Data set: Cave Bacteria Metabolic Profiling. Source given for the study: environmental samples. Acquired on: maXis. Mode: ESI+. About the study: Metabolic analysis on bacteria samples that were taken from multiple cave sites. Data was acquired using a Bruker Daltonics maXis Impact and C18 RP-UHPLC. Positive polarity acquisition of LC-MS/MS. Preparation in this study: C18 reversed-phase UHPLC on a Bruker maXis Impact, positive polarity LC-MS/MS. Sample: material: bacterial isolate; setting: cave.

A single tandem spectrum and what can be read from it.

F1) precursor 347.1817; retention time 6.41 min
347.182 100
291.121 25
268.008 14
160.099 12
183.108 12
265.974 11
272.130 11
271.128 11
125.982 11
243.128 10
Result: Tentative composition C18H28NaO5+. Another ion of the same compound would help confirm this.
